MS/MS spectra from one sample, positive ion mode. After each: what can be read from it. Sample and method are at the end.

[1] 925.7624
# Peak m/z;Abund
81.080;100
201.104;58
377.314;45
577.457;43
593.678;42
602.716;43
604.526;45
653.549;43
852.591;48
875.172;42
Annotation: Tentative composition C57H106KO6+. Another ion of the same compound would help confirm this. RT 2697 s.

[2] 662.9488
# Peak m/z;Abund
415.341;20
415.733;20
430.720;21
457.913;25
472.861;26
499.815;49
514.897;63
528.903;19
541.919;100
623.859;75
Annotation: Likely inorganic or metal-containing ion. RT 2697 s.

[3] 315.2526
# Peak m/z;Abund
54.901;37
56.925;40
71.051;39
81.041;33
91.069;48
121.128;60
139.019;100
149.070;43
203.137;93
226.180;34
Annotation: Tentative composition C18H35O4+. A better scan would help confirm this. Some main peaks are unassigned, so the spectrum may be mixed. RT 2696 s.

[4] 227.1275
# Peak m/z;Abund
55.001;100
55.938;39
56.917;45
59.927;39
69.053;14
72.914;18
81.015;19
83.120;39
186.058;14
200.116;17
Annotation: Composition C12H19O4+; not identified further. A better scan would help confirm this. Some main peaks are unassigned, so the spectrum may be mixed. RT 2695 s.

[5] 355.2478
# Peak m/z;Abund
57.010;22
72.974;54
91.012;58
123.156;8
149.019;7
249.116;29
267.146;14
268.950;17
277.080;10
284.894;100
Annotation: Likely siloxane background ion. A better scan would help confirm this. RT 2697 s.

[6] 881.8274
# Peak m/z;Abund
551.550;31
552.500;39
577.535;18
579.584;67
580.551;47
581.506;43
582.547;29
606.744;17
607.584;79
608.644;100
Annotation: Tentative composition C54H109N2O6+. Another ion of the same compound would help confirm this. RT 2696 s.

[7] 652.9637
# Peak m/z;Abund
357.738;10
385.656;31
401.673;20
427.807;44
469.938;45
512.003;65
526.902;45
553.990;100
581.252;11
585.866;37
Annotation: Likely inorganic or metal-containing ion. RT 2694 s.

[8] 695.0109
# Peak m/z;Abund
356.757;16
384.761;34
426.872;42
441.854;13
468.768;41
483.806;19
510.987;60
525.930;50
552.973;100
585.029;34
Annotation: Likely inorganic or metal-containing ion. RT 2697 s.

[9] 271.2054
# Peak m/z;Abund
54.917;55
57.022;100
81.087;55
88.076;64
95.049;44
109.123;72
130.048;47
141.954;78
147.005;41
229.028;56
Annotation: Formula: undetermined. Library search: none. RT 2697 s.

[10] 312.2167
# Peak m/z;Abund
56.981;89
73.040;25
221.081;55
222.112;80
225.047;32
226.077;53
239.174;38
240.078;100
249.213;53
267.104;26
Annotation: Tentative composition C17H30NO4+. Some main peaks are unassigned, so the spectrum may be mixed. RT 2695 s.

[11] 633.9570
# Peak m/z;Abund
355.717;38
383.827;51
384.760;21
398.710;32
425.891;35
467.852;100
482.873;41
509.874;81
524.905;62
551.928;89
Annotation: Likely inorganic or metal-containing ion. RT 2695 s.

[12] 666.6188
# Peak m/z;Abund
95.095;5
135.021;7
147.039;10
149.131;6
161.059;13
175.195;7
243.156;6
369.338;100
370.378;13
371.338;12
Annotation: Composition C45H80NO2+; not identified further. Class: Steroids and steroid derivatives. A better scan would help confirm this. RT 2697 s.
Peak formulas, by exact mass: 369.338: C26H43N+•; 161.059: C10H9O2+

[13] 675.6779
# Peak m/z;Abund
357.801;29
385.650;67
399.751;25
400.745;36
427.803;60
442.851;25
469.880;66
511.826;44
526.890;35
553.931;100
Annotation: Likely inorganic or metal-containing ion. RT 2697 s.

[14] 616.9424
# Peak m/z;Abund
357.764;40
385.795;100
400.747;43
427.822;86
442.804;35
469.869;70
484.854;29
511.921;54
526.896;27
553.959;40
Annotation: Likely inorganic or metal-containing ion. RT 2695 s.

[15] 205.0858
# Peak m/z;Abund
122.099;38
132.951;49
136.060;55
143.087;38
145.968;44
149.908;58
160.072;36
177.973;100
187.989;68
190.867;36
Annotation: Tentative composition C12H13O3+. Some main peaks are unassigned, so the spectrum may be mixed. RT 2698 s.

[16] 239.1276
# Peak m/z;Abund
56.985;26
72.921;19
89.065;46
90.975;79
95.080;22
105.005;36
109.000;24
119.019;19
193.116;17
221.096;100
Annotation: Formula: undetermined. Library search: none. RT 2695 s.

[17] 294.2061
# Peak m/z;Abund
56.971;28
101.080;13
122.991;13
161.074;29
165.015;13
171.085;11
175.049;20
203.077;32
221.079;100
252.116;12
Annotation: Composition C17H28NO3+; not identified further. A better scan would help confirm this. Some main peaks are unassigned, so the spectrum may be mixed. RT 2695 s.

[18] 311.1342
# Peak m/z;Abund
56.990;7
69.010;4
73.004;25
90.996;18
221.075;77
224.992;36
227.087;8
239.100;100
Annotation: Likely siloxane background ion. A better scan would help confirm this. RT 2694 s.

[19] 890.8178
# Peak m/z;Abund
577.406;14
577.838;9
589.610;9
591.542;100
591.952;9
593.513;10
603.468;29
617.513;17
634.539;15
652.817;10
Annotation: Tentative composition C56H108NO6+. RT 2695 s.

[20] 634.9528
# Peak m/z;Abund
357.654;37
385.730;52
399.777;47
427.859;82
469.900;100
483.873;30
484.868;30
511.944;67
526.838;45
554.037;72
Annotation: Likely inorganic or metal-containing ion. RT 2694 s.

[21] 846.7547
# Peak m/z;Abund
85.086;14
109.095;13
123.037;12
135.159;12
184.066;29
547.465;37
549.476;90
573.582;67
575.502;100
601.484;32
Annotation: Composition C53H100NO6+; not identified further. RT 2696 s.

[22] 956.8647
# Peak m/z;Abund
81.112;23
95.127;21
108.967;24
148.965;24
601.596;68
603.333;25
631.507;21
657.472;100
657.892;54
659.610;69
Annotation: Tentative composition C61H114NO6+. Some main peaks are unassigned, so the spectrum may be mixed. RT 2695 s.

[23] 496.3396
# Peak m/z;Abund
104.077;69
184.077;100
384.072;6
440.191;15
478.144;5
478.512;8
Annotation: Tentative composition C24H51NO7P+. RT 2694 s.

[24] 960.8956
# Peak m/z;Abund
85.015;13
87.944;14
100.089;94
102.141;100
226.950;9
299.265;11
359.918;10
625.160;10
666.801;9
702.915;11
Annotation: Tentative composition C61H118NO6+. Some main peaks are unassigned, so the spectrum may be mixed. RT 2695 s.

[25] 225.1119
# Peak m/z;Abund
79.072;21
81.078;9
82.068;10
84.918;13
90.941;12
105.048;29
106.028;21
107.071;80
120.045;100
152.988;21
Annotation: Composition C12H17O4+; not identified further. A better scan would help confirm this. Some main peaks are unassigned, so the spectrum may be mixed. RT 2695 s.

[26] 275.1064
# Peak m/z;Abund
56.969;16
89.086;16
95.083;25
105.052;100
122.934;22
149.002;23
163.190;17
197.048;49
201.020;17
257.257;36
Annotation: Formula: undetermined. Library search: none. RT 2697 s.

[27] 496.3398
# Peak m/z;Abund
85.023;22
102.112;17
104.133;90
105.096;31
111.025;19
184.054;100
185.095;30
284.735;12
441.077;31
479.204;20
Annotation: Tentative composition C24H51NO7P+. A better scan would help confirm this. Some main peaks are unassigned, so the spectrum may be mixed. RT 2698 s.

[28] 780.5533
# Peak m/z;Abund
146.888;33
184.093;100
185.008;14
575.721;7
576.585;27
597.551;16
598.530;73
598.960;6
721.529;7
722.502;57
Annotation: Tentative composition C44H79NO8P+. RT 2694 s.

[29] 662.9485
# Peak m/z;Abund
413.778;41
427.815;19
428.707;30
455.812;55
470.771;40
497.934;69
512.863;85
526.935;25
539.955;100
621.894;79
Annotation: Likely inorganic or metal-containing ion. RT 2695 s.

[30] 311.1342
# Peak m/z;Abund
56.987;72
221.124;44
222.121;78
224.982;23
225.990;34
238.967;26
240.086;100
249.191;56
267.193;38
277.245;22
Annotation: Likely siloxane background ion. A better scan would help confirm this. RT 2696 s.

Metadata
Organism or sample type: Homo sapiens
Mass spectrometer: Orbitrap Eclipse
Sample: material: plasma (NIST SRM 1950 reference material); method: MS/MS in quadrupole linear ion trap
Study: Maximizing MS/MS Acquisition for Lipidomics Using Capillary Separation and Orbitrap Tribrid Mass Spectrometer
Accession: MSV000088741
